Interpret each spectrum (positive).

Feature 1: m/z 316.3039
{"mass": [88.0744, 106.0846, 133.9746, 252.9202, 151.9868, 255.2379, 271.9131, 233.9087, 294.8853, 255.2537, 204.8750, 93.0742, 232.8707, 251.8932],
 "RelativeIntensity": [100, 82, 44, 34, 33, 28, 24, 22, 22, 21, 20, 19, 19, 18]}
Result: By mass alone: 106.0846 C4H12NO2+, 88.0744 C4H10NO+. Retention time: 840 s.

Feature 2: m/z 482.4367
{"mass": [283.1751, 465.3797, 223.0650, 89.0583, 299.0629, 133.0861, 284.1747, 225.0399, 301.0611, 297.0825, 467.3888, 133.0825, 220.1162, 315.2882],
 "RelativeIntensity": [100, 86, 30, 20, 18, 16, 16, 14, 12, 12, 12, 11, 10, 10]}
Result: By mass alone: 89.0583 C4H9O2+. Often a marker: 89.0583 (polyethylene glycol unit); isomers are possible. Retention time: 904 s.

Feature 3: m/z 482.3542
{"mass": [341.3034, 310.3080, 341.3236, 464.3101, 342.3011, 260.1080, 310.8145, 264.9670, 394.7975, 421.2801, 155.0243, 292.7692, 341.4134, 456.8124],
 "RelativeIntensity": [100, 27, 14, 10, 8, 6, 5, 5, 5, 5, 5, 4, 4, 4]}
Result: Tentative formulas, best first: C27H48NO6+ (59% of fragment height). Retention time: 873 s.

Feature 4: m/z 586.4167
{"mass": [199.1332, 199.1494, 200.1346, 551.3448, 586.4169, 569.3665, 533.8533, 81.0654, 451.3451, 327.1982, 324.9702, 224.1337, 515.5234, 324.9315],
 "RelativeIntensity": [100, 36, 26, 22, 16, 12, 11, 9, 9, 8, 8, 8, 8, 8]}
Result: Not annotated. Retention time: 654 s.

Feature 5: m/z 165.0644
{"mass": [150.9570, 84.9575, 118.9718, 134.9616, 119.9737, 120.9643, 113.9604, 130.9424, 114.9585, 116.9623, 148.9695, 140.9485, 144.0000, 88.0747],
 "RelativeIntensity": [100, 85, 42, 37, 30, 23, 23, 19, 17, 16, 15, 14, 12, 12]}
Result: By mass alone: 88.0747 C4H10NO+. Retention time: 1018 s.

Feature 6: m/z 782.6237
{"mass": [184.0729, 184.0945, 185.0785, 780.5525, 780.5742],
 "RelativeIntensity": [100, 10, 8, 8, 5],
 "ann": ["C5H15NO4P+", "", "", "", ""]}
Result: Likely formula C45H84NO7P ([M+H]+, ion C45H85NO7P+). Class: Glycerophospholipids. Retention time: 917 s.

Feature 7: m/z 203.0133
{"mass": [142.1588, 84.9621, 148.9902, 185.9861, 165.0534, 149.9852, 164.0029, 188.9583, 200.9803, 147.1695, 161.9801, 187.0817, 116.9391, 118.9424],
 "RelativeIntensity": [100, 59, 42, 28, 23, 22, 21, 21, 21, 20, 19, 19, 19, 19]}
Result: Neutral losses: NH3 to 185.9861. Retention time: 563 s.

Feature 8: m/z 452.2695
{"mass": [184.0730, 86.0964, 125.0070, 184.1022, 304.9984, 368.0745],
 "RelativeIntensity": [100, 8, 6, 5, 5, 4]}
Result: By mass alone: 86.0964 C5H12N+. Tentative formulas, best first: C24H38NO7+ (52% of fragment height). Retention time: 808 s.
